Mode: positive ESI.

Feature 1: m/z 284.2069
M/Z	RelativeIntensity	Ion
89.0599	526	C4H9O2+
103.0392	101	C4H7O3+
117.0551	86	C5H9O3+
133.0860	506	C6H13O3+
189.0907	64
203.1078	107
221.1182	80
239.1493	999	C10H23O6+
249.1129	116
267.1239	101
Which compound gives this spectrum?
Tentatively 3,6,9,12,15-Pentaoxaheptadecan-1-ol, CCOCCOCCOCCOCCOCCO (C12H26O6, [M+NH4]+). Likely class: Organooxygen compounds. RT = 1.9 min.
Ranked candidates for C12H26O6 [M+NH4]+: 3,6,9,12,15-Pentaoxaheptadecan-1-ol, CCOCCOCCOCCOCCOCCO (52%) | none of these (48%)

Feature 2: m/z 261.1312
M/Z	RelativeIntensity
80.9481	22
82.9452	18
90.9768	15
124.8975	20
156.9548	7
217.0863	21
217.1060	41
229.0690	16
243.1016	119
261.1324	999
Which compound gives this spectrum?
Ion formula probably C10H22NaO6+. RT = 0.7 min

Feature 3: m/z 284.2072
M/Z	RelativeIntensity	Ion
89.0599	747	C4H9O2+
99.0442	94	C5H7O2+
103.0392	523	C4H7O3+
103.0755	100	C5H11O2+
133.0861	599	C6H13O3+
147.0656	95	C6H11O4+
164.9208	240
203.1086	132
221.1008	142
239.1495	999	C10H23O6+
Which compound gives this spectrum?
Likely formula C12H26O6 ([M+NH4]+, ion C12H30NO6+). RT = 0.7 min

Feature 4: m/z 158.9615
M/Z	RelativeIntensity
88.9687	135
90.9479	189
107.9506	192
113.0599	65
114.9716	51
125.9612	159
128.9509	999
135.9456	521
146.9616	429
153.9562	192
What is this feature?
Reads as inorganic or metal-containing ion. RT = 1.7 min

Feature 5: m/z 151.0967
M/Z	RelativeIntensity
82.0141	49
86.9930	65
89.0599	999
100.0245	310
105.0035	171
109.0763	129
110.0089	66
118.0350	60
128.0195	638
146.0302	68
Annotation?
[M+H]+ of C6H14O4, probably Triethylene glycol, OCCOCCOCCO. RT = 0.7 min

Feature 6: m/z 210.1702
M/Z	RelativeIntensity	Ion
87.0443	348	C4H7O2+
89.0599	489	C4H9O2+
107.0705	999	C4H11O3+
117.0550	56
131.0705	124
Identity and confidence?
Ion formula probably C9H24NO4+. RT = 2.2 min

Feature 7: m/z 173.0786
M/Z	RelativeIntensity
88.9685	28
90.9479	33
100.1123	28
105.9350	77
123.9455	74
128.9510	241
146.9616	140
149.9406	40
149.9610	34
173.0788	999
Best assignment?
Ion formula probably C6H14NaO4+. A better scan would help confirm this. RT = 1.0 min

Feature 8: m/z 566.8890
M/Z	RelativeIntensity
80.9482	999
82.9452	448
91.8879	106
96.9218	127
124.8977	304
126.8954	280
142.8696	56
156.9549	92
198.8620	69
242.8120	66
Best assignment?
Reads as inorganic or metal-containing ion. RT = 0.6 min

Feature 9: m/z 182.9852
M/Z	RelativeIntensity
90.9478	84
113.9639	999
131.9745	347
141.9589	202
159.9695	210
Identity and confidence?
Likely iron adduct ion: FeC5H7N2O2+. A better scan would help confirm this. RT = 0.6 min

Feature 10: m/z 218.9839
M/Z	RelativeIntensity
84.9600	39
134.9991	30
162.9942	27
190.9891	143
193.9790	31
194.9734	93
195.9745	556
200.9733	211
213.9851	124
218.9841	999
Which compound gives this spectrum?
Reads as inorganic or metal-containing ion. RT = 0.6 min

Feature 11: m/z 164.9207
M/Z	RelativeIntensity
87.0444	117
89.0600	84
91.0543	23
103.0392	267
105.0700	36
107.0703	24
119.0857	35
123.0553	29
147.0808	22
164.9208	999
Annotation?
No confident formula. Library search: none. RT = 0.7 min

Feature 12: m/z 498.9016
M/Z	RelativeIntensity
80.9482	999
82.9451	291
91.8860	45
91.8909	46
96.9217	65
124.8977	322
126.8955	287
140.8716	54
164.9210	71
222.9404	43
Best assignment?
Reads as inorganic or metal-containing ion. A better scan would help confirm this. RT = 0.6 min

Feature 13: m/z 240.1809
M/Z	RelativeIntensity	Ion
89.0599	772	C4H9O2+
90.0633	192
99.0442	64	C5H7O2+
103.0392	671	C4H7O3+
133.0862	400
134.0895	133
165.0762	80
177.1126	74	C8H17O4+
195.1231	999	C8H19O5+
208.1335	420
Which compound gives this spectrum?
Tentatively 3,6,9,12-Tetraoxatetradecan-1-ol, CCOCCOCCOCCOCCO (C10H22O5, [M+NH4]+). Likely class: Organooxygen compounds. RT = 0.7 min.
Ranked candidates for C10H22O5 [M+NH4]+: 3,6,9,12-Tetraoxatetradecan-1-ol, CCOCCOCCOCCOCCO (68%) | none of these (32%)

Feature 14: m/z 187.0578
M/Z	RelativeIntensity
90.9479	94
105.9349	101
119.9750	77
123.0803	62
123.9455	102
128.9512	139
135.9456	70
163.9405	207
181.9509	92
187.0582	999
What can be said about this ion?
Ion formula probably C6H12NaO5+. A better scan would help confirm this. RT = 1.0 min

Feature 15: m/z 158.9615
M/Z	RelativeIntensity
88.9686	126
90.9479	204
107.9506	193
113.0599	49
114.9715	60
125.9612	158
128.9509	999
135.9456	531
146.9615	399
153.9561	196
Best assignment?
Reads as inorganic or metal-containing ion. RT = 1.1 min

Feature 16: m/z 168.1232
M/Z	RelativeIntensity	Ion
89.0599	999	C4H9O2+
107.0704	58	C4H11O3+
126.0551	60
133.0861	118	C6H13O3+
151.0967	564	C6H15O4+
Which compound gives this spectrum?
[M+NH4]+ of C6H14O4, probably Triethylene glycol, OCCOCCOCCO. Likely class: Organooxygen compounds. RT = 1.1 min.
Ranked candidates for C6H14O4 [M+NH4]+: Triethylene glycol, OCCOCCOCCO (81%) | none of these (19%)

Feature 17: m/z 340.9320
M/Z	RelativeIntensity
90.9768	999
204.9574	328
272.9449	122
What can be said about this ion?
Reads as inorganic or metal-containing ion. RT = 0.6 min

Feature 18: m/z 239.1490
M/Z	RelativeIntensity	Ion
89.0599	999	C4H9O2+
133.0861	462	C6H13O3+
177.1124	43	C8H17O4+
179.1066	45
239.1496	109	precursor
Annotation?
[M+H]+ of C10H22O6, probably pentaethylene glycol, OCCOCCOCCOCCOCCO. Likely class: Organooxygen compounds. RT = 1.8 min.
Ranked candidates for C10H22O6 [M+H]+: pentaethylene glycol, OCCOCCOCCOCCOCCO (87%) | none of these (13%)

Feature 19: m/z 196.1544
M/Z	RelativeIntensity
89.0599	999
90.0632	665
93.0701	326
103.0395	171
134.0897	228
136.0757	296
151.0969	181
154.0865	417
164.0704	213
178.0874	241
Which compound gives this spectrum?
Ion formula probably C8H22NO4+. A better scan would help confirm this. RT = 1.0 min

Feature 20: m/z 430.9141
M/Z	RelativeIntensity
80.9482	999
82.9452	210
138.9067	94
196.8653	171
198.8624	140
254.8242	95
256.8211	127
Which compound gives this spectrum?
Reads as inorganic or metal-containing ion. RT = 0.6 min

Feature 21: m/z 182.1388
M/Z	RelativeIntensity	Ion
89.0599	251	C4H9O2+
103.0755	999	C5H11O2+
133.0860	116	C6H13O3+
165.1125	293	C7H17O4+
Best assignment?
[M+NH4]+ of C7H16O4, probably Triethylene glycol monomethyl ether, COCCOCCOCCO. Likely class: Organooxygen compounds. RT = 2.2 min.
Ranked candidates for C7H16O4 [M+NH4]+: Triethylene glycol monomethyl ether, COCCOCCOCCO (80%) | none of these (20%)

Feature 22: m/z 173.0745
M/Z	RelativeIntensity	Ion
117.0119	164	C3H5N2OS+
145.0432	587	C5H9N2OS+
173.0746	999	precursor
Identity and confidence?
Likely formula C7H12N2OS ([M+H]+, ion C7H13N2OS+). RT = 1.9 min

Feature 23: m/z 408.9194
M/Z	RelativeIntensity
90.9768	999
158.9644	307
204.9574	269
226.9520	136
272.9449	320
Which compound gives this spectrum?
Reads as inorganic or metal-containing ion. RT = 0.6 min

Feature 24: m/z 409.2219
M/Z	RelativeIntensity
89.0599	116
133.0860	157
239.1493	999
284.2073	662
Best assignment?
Fragments with one fitting formula: 133.0860 C6H13O3+, 89.0599 C4H9O2+. No confident formula. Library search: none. RT = 2.2 min

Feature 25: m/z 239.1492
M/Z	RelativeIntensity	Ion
89.0599	999	C4H9O2+
105.0334	41	C7H5O+
133.0862	460	C6H13O3+
177.1127	42	C8H17O4+
239.1482	111	precursor
Best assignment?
[M+H]+ of C10H22O6, probably pentaethylene glycol, OCCOCCOCCOCCOCCO. Likely class: Organooxygen compounds. RT = 0.8 min.
Ranked candidates for C10H22O6 [M+H]+: pentaethylene glycol, OCCOCCOCCOCCOCCO (81%) | none of these (19%)

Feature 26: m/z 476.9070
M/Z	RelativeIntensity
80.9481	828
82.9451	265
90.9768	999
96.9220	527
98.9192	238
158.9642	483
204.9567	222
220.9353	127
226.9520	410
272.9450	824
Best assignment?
Reads as inorganic or metal-containing ion. RT = 0.6 min

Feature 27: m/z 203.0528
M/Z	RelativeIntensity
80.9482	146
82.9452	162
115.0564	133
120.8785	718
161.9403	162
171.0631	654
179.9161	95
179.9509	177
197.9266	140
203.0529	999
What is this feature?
Ion formula probably C6H12NaO6+. A better scan would help confirm this. RT = 0.7 min

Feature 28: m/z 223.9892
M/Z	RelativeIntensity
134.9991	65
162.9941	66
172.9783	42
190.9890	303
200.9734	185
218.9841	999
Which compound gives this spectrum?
Reads as metal adduct ion. RT = 0.6 min

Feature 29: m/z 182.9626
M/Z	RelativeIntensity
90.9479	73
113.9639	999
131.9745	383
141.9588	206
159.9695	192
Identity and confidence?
Reads as inorganic or metal-containing ion. RT = 0.6 min

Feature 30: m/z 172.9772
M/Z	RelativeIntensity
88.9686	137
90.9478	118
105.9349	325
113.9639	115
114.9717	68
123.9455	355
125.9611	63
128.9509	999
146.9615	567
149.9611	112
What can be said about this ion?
Reads as inorganic or metal-containing ion. RT = 0.9 min

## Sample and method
Source given for the study: environmental samples
Mass spectrometer: Q Exactive
Study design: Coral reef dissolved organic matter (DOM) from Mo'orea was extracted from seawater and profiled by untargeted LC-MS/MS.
Material: seawater DOM (PPL extract)
Setting: coral reef, Mo'orea
Method: Q Exactive LC-MS/MS, PPL extract
Title: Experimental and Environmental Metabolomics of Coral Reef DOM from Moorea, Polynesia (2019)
